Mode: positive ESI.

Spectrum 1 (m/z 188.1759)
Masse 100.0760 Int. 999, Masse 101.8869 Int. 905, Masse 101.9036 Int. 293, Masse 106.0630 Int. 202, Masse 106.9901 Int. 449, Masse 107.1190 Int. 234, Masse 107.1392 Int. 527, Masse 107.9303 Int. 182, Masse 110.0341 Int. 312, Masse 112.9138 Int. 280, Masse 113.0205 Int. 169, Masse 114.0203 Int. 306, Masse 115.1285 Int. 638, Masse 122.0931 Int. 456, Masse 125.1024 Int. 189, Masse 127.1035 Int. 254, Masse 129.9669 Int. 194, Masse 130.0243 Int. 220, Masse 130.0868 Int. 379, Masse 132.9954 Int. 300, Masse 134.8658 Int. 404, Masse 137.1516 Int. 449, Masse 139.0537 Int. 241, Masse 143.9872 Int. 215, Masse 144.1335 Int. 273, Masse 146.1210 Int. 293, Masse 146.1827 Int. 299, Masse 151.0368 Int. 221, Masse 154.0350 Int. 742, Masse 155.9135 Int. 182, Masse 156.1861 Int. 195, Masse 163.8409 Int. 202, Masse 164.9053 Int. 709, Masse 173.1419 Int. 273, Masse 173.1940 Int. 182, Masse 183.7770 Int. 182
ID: Low-mass fragments fit 100.0760 C5H10NO+. Formula: undetermined. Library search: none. Retention time: 13.1 min. Energy setting: 15.

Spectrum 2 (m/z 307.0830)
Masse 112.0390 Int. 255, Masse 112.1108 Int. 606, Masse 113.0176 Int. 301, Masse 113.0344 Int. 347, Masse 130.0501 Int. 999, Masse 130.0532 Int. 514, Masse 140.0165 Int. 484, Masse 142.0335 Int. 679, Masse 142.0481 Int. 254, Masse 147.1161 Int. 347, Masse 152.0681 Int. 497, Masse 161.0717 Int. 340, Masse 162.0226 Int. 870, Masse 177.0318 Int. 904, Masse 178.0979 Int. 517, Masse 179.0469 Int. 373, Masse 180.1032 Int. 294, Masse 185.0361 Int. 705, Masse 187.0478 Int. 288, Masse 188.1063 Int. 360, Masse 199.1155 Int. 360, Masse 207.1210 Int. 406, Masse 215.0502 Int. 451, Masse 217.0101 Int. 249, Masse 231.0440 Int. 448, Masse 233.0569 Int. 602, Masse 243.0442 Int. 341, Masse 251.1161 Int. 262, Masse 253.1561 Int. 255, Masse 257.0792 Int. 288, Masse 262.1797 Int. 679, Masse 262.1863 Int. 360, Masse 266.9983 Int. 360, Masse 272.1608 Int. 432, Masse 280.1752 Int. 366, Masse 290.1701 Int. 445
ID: Low-mass fragments fit 113.0344 C4H5N2O2+, 112.0390 C5H6NO2+. Formula: undetermined. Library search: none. Retention time: 12.6 min. Energy setting: 15.

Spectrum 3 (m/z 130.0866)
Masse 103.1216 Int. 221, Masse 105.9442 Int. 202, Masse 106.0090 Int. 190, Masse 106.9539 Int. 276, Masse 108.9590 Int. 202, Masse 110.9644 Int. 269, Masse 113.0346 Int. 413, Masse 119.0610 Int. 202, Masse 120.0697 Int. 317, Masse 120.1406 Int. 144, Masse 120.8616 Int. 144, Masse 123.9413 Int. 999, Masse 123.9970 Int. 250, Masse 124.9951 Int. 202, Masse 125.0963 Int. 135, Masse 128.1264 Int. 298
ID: Formula: undetermined. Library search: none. Retention time: 12.8 min. Energy setting: 15.

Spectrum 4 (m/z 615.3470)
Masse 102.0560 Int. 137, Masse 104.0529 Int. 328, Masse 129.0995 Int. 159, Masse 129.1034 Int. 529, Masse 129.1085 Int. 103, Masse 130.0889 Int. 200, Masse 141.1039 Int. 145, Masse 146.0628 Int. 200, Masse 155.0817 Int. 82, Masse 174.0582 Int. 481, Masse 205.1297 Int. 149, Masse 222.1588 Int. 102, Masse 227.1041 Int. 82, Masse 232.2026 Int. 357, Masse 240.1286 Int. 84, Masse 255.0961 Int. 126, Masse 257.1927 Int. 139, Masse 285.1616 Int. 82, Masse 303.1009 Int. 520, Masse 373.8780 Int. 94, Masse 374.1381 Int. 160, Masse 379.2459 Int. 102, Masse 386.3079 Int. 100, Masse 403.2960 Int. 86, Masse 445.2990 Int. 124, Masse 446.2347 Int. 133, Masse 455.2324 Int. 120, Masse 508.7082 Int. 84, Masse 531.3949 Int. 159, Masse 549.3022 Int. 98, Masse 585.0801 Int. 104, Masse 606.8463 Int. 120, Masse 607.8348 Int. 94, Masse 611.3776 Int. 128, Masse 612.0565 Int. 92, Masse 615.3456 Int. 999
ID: Likely multiply charged ion. This ion alone may not settle the call. Estimated probability 0.90. The spectrum may be mixed. Retention time: 13.5 min. Energy setting: 15.

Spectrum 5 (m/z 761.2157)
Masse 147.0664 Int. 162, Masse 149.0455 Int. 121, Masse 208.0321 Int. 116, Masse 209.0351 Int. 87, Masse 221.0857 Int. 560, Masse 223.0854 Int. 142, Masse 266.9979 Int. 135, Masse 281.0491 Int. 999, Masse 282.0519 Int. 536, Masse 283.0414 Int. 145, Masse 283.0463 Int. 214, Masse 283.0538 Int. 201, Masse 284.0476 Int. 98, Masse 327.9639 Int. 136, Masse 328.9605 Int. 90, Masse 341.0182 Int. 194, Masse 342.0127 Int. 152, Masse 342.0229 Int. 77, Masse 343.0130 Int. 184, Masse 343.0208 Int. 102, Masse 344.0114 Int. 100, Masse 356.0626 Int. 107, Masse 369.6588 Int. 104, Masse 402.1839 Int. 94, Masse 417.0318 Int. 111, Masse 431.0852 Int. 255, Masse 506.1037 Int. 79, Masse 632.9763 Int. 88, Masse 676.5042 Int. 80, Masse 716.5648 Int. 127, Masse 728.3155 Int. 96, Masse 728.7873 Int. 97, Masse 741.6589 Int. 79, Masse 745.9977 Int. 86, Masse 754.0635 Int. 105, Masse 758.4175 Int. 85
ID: Likely siloxane background ion. Estimated probability 0.95. The spectrum may be mixed. Retention time: 12.4 min. Energy setting: 15.

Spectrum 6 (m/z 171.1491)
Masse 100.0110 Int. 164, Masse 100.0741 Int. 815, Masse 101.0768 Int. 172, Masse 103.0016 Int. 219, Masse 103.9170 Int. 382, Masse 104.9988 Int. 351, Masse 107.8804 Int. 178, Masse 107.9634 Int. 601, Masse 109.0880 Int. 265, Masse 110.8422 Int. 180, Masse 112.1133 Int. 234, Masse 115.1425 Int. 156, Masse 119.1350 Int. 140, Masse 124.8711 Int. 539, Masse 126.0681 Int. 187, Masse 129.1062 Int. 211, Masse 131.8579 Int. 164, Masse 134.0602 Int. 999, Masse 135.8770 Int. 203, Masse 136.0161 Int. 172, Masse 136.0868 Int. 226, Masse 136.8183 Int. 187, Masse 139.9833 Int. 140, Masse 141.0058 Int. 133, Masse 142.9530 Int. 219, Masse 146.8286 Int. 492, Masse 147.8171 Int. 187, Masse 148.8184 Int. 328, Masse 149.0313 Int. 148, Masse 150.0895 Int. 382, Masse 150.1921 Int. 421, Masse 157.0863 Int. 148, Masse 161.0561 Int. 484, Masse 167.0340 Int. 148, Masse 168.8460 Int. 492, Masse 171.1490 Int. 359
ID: Formula: undetermined. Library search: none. Retention time: 12.8 min. Energy setting: 15.

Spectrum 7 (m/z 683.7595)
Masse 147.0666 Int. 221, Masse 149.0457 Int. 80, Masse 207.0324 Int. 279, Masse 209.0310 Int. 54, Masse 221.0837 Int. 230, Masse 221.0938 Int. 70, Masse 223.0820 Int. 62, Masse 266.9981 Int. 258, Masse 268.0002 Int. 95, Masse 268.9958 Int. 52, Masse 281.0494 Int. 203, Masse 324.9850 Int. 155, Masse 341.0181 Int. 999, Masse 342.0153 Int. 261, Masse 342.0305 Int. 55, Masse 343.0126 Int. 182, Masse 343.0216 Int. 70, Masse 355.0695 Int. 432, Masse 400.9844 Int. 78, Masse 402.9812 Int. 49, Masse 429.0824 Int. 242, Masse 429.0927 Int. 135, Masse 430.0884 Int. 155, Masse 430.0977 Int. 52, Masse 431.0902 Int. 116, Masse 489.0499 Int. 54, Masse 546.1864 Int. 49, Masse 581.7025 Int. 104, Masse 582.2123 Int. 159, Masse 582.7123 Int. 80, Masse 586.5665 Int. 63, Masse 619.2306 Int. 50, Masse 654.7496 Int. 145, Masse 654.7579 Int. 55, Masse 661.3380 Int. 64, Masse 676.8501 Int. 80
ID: Low-mass fragments fit 149.0457 C6H5N4O+, 147.0666 C7H7N4+. Formula: undetermined. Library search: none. The spectrum may be mixed. Retention time: 12.7 min. Energy setting: 15.

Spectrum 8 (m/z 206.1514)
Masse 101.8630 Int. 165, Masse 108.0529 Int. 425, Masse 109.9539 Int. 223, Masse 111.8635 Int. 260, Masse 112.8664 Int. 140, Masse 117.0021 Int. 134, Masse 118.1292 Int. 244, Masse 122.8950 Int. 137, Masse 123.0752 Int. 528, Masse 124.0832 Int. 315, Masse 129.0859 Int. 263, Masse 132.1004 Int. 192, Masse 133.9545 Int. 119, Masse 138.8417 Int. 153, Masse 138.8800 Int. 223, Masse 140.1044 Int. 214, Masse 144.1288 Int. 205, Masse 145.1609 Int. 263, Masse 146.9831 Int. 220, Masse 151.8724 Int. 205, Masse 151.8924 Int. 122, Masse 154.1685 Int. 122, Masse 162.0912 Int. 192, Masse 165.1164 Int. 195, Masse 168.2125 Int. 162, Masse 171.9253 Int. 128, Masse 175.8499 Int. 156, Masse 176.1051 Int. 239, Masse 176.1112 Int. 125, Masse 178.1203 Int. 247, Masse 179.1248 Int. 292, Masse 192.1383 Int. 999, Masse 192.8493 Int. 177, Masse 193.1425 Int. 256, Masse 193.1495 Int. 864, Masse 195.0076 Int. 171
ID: Likely multiply charged ion. This ion alone may not settle the call. Estimated probability 0.90. Retention time: 13.5 min. Energy setting: 15.

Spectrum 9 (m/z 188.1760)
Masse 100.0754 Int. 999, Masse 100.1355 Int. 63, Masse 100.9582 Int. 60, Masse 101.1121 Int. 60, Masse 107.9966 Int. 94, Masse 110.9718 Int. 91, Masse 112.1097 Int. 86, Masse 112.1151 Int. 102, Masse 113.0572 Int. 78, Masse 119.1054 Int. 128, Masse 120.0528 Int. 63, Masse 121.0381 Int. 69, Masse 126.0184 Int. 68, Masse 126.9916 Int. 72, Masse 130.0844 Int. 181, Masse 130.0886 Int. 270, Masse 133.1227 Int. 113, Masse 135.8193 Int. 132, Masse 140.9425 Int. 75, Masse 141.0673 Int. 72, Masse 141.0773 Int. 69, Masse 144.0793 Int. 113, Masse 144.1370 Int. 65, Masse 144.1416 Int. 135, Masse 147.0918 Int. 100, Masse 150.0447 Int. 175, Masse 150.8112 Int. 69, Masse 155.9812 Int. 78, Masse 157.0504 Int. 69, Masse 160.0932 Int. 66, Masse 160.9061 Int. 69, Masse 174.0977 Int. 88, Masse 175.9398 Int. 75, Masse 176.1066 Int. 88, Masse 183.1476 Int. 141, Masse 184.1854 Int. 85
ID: Low-mass fragments fit 133.1227 C7H17O2+, 100.0754 C5H10NO+. Formula: undetermined. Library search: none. Retention time: 12.5 min. Energy setting: 15.

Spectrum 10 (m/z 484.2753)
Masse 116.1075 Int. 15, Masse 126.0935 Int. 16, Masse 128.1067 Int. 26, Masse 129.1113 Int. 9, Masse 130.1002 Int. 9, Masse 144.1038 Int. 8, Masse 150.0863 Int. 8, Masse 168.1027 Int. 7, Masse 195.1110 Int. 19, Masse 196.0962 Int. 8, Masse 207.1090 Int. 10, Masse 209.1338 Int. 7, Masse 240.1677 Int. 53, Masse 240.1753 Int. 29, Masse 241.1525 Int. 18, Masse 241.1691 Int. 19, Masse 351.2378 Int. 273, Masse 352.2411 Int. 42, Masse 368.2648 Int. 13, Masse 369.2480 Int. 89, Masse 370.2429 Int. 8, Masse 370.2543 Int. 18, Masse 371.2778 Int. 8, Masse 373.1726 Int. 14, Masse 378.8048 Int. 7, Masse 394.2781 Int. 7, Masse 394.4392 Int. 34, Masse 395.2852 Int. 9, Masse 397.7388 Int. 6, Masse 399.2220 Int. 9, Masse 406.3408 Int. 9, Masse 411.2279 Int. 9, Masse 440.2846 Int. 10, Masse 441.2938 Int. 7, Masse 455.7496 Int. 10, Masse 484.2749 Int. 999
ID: Low-mass fragments fit 128.1067 C7H14NO+, 116.1075 C6H14NO+. Formula: undetermined. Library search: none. Retention time: 12.0 min. Energy setting: 15.

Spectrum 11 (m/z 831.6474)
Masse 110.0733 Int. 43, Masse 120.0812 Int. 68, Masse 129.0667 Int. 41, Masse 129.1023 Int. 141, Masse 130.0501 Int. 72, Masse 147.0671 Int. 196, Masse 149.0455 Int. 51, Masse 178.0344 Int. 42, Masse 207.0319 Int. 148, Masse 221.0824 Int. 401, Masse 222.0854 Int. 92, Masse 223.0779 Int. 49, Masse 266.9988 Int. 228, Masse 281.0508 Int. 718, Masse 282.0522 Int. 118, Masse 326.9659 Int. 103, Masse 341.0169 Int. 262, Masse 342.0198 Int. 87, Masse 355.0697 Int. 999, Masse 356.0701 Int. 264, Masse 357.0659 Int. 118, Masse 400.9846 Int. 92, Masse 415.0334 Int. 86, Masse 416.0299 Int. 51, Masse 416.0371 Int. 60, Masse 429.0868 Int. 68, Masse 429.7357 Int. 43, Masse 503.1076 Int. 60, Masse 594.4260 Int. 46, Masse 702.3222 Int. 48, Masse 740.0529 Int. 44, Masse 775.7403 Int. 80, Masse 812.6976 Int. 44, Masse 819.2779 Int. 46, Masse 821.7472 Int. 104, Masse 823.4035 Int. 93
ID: Low-mass fragments fit 149.0455 C6H5N4O+, 147.0671 C7H7N4+, 130.0501 C5H8NO3+, 129.1023 C6H13N2O+, 120.0812 C8H10N+. Formula: undetermined. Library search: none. The spectrum may be mixed. Retention time: 13.6 min. Energy setting: 15.

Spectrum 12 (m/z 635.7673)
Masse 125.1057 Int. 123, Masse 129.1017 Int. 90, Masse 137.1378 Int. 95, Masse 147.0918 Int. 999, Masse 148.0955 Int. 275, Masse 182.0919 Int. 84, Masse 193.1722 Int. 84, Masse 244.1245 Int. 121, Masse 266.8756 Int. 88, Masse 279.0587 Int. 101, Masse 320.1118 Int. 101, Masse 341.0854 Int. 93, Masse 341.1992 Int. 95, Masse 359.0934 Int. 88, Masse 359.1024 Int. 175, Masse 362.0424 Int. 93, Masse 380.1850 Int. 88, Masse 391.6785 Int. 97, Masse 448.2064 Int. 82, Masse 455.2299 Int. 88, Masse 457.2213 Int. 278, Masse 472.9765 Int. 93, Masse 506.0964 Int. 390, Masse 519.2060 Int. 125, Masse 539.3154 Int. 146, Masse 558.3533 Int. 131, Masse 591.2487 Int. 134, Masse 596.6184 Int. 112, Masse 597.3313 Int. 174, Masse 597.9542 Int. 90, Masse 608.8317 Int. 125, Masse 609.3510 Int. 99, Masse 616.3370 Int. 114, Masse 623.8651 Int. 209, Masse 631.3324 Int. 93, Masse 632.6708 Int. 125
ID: Likely multiply charged ion. This ion alone may not settle the call. Estimated probability 0.90. The spectrum may be mixed. Retention time: 12.7 min. Energy setting: 15.

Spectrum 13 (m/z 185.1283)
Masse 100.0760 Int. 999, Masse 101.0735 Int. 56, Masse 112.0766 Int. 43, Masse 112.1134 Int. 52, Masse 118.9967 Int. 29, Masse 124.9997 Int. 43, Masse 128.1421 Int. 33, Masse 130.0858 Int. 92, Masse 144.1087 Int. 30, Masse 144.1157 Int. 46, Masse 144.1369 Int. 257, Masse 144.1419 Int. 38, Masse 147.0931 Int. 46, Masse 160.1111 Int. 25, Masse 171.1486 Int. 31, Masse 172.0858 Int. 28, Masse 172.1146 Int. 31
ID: Likely multiply charged ion. This ion alone may not settle the call. Estimated probability 0.90. Retention time: 12.1 min. Energy setting: 15.

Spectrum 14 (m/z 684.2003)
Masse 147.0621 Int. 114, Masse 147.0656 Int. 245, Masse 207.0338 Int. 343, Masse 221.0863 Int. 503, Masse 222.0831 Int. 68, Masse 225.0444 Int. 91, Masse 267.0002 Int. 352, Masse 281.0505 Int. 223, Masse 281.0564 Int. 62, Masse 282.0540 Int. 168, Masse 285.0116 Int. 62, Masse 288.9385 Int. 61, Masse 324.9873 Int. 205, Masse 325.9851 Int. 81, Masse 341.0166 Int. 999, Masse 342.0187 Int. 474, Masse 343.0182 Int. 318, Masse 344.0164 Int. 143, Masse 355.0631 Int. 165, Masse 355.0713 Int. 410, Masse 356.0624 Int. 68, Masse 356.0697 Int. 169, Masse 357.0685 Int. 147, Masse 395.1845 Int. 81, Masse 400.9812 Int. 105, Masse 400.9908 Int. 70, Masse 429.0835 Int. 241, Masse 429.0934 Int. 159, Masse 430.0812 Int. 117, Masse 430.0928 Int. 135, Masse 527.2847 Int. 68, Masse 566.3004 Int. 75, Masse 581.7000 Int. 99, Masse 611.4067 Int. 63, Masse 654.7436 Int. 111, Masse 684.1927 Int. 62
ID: Low-mass fragments fit 147.0656 C6H11O4+. Formula: undetermined. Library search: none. The spectrum may be mixed. Retention time: 12.7 min. Energy setting: 15.

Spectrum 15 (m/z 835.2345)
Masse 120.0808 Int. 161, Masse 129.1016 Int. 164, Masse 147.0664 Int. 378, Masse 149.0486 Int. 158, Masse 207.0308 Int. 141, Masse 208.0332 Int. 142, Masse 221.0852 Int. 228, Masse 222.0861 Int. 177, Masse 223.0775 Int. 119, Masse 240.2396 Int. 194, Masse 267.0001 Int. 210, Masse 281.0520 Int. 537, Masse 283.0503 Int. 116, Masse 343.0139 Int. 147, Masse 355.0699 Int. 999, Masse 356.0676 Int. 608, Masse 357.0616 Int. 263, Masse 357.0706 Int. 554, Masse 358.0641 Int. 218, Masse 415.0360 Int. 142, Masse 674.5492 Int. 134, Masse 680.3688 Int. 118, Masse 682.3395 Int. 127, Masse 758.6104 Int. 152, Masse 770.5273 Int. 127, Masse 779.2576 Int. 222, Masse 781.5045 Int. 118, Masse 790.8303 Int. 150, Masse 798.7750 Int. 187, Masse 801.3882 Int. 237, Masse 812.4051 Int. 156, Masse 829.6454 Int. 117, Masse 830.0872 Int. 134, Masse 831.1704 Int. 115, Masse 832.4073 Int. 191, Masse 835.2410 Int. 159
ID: Low-mass fragments fit 147.0664 C7H7N4+, 120.0808 C8H10N+. Commonly read as 120.0808 (phenylalanine immonium), though other structures fit. Formula: undetermined. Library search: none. The spectrum may be mixed. Retention time: 13.3 min. Energy setting: 15.

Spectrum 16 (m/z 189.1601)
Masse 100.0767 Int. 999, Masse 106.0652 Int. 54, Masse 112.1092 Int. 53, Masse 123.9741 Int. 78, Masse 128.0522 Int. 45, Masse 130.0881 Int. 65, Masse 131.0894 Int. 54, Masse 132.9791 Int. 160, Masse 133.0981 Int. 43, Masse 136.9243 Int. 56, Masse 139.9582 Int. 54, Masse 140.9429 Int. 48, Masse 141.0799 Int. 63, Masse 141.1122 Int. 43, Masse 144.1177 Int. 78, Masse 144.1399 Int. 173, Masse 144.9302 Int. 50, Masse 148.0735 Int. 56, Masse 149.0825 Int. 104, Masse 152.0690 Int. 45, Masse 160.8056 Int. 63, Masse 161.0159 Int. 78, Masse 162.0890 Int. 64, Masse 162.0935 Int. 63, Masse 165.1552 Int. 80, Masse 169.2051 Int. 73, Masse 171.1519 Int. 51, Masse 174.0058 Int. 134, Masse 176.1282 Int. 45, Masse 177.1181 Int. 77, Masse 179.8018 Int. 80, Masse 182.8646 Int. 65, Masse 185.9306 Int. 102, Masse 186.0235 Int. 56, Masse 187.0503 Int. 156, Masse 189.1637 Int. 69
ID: Losses from the precursor: CH3NO to 144.1399. Formula: undetermined. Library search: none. Retention time: 12.1 min. Energy setting: 15.

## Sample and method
MS platform: Waters SYNAPT G2-S
